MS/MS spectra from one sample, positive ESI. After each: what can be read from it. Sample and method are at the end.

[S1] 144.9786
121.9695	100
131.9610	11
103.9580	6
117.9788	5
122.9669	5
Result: Reads as inorganic or metal-containing ion. Elutes at 8.0 min.

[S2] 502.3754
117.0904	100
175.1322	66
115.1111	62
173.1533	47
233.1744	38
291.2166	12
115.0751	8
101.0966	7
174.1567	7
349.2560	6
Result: Small ions: 101.0966 C6H13O+. Tentative formulas, best first: C27H52NO7+ 0.34. Elutes at 8.3 min.

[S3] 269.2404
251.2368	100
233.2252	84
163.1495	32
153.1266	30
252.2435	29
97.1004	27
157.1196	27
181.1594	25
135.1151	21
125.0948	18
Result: No annotation. Elutes at 7.5 min.

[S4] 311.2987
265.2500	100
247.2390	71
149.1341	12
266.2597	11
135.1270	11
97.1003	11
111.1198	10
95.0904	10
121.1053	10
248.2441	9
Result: Small ions: 97.1003 C7H13+. Elutes at 7.7 min.

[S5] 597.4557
173.1532	100	C10H21O2+
597.4509	40	C31H65O10+ precursor
115.1125	39	C7H15O+
231.1960	29	C13H27O3+
117.0921	28
175.1292	18
177.1164	16
519.2827	11
247.1944	8
115.0779	7
Result: C31H65O10+; most likely C31H64O10 as [M+H]+. No structure assigned. Likely class: Organooxygen compounds. Elutes at 6.7 min.
Structure candidates for C31H64O10 [M+H]+, most likely first: CCCCOC(C)COC(C)COC(C)COC(C)COC(C)COC(C)COC(C)COC(C)COC(C)CO (0.16); CCCCOCC(C)OCC(C)OCC(C)OCC(C)OCC(C)OCC(C)OCC(C)OCC(C)OCC(C)O (0.15); none of these (0.69)

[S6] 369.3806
369.3832	100	C23H49N2O+ precursor
324.3238	64	C21H42NO+ (C2H7N lost)
325.3223	28	C20H41N2O+ (C3H8 lost)
131.0842	12
205.0915	6
100.0773	6
123.0438	5
342.2924	5
367.1978	5
344.1881	4
Result: [M+H]+ of C23H48N2O; probably Stearamidopropyl dimethylamine, CCCCCCCCCCCCCCCCCC(=O)NCCCN(C)C or a near isomer. This scan alone may not settle the call. Elutes at 6.9 min.
Structure candidates for C23H48N2O [M+H]+, most likely first: Stearamidopropyl dimethylamine, CCCCCCCCCCCCCCCCCC(=O)NCCCN(C)C (0.75); none of these (0.25)

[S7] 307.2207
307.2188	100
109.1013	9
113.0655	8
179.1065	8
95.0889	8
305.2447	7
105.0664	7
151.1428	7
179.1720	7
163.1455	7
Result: Small ions: 109.1013 C8H13+. Elutes at 6.9 min.

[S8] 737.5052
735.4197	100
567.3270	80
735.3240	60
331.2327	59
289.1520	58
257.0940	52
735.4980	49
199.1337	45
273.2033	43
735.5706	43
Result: Best ion formula, uncertain: C36H74NaO13+. Another ion of the same compound would help confirm this. Some main peaks are unassigned, so the spectrum may be mixed. Elutes at 8.4 min.

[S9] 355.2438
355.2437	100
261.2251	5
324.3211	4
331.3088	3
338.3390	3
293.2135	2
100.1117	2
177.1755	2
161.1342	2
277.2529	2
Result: Small ions: 100.1117 C6H14N+. Elutes at 6.7 min.

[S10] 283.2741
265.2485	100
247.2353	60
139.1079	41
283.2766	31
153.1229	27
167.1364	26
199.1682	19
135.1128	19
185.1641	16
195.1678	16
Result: No annotation. Elutes at 7.9 min.

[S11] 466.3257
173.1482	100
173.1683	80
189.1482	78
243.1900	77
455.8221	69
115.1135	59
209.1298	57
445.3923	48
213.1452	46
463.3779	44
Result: Best ion formula, uncertain: C28H45NNaO3+. Another ion of the same compound would help confirm this. Elutes at 8.0 min.

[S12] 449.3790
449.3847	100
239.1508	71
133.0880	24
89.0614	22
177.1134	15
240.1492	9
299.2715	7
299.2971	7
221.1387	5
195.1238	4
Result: Composition C25H53O6+; not identified further. This scan alone may not settle the call. Elutes at 7.7 min.

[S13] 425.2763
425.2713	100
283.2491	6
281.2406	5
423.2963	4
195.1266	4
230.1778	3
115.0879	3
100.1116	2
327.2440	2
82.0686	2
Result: Small ions: 100.1116 C6H14N+. Elutes at 7.5 min.

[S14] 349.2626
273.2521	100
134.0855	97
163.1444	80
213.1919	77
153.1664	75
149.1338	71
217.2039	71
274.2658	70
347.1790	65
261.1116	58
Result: Unknown. Elutes at 8.0 min.

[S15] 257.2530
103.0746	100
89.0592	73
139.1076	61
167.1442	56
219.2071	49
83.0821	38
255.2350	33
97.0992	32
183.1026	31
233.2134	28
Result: Unknown. Elutes at 7.6 min.

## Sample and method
Sample origin: Homo sapiens
Acquired on: maXis
Preparation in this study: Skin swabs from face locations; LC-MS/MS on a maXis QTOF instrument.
Time: end of washout, week 4
Material: facial skin swab
Treatment: no cleanser (washout, water only)
Project: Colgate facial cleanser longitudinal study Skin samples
